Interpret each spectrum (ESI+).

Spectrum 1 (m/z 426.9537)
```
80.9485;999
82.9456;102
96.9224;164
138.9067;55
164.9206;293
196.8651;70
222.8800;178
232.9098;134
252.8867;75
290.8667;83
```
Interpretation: Reads as inorganic or metal-containing ion. Confidence 0.80. Elutes at 35 s.

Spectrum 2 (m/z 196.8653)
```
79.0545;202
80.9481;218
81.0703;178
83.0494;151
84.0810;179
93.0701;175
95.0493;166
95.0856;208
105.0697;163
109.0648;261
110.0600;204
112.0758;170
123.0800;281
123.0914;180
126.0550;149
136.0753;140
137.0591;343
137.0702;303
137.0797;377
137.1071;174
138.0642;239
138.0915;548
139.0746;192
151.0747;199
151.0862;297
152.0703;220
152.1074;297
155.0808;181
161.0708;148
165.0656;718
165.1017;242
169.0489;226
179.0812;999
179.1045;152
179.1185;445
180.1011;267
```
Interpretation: Unknown. Elutes at 37 s.

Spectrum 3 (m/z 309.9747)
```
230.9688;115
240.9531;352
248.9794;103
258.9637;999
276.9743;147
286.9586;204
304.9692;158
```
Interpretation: Reads as inorganic or metal-containing ion. Confidence 0.80. Elutes at 33 s.

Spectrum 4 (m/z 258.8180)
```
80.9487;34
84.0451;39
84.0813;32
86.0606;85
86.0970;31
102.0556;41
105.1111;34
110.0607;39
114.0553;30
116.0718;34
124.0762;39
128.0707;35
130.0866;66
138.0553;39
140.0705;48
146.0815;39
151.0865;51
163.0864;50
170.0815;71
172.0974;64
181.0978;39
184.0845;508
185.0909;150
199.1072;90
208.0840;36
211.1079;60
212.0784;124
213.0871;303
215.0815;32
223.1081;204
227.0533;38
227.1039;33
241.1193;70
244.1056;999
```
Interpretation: Unassigned. Elutes at 37 s.

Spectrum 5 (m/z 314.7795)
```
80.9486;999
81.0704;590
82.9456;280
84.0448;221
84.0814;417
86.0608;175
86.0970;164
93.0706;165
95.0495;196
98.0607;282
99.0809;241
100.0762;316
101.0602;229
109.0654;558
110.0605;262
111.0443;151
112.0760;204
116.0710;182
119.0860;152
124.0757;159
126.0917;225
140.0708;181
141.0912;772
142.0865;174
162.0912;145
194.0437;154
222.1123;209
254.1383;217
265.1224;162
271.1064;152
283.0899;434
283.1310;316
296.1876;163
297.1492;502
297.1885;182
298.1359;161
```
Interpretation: Small ions: 112.0760 C6H10NO+, 111.0443 C6H7O2+, 110.0605 C6H8NO+, 109.0654 C7H9O+, 101.0602 C5H9O2+, 100.0762 C5H10NO+, 99.0809 C6H11O+, 98.0607 C5H8NO+, 95.0495 C6H7O+, 93.0706 C7H9+, 86.0970 C5H12N+, 86.0608 C4H8NO+, 84.0814 C5H10N+, 84.0448 C4H6NO+, 81.0704 C6H9+. Commonly read as 86.0970 (leucine or isoleucine immonium), 84.0814 (lysine or pipecolate immonium), 84.0448 (glutamate or glutamine fragment), though other structures fit. Elutes at 38 s.

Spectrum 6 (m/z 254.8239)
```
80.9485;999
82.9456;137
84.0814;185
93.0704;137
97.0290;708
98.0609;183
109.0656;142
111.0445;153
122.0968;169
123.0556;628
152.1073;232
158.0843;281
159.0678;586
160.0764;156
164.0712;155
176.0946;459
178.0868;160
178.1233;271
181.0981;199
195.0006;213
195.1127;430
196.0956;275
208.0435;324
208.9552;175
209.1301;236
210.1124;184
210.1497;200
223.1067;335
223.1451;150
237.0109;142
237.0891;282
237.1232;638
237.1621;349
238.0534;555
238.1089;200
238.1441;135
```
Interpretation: Unknown. Elutes at 37 s.

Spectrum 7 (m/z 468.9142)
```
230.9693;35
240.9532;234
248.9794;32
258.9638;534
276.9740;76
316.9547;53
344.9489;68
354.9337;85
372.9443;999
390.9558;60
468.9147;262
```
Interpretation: Reads as inorganic or metal-containing ion. Confidence 0.80. Elutes at 33 s.

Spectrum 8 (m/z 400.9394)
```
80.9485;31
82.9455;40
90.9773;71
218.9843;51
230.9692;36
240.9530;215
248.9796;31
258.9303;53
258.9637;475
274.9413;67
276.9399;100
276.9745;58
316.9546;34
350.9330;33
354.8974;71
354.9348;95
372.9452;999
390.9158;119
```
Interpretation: Reads as inorganic or metal-containing ion. Confidence 0.80. Elutes at 34 s.

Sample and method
Source given for the study: environmental samples
Mass spectrometer: Q Exactive
Preparation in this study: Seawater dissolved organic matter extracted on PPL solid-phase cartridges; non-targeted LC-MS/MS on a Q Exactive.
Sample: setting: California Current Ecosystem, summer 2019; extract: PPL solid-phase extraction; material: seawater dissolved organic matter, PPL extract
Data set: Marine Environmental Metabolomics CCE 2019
